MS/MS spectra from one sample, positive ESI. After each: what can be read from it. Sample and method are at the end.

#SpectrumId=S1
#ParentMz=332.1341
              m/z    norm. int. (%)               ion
         332.1341                71       precursor
         314.1233                40      C14H20NO7+
         170.0813                 6       C8H12NO3+
         152.0707                71       C8H10NO2+
         136.0758                13        C8H10NO+
         134.0602                10         C8H8NO+
         124.0759                16        C7H10NO+
         108.0812               100         C7H10N+
          85.0291                 9         C4H5O2+
          69.0343                 8          C4H5O+
//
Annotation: [M+H]+ of C14H21NO8; a weak lead is Pyridoxine + O-Hex, Cc1ncc(COC2OC(CO)C(O)C(O)C2O)c(CO)c1O or something close to it.
Ranked candidates for C14H21NO8 [M+H]+: Pyridoxine + O-Hex, Cc1ncc(COC2OC(CO)C(O)C(O)C2O)c(CO)c1O 24%; Cc1ncc(COCC2OC(O)C(O)C(O)C2O)c(CO)c1O 6%; Cc1ncc(COC2(CO)OC(CO)C(O)C2O)c(CO)c1O 4%; none of these 66%

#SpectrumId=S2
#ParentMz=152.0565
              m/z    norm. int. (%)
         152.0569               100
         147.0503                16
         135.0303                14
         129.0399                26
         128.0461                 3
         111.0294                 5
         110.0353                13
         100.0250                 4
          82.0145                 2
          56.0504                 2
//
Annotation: Best ion formula, uncertain: C5H6N5O+.

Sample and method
MS platform: Q Exactive Orbitrap
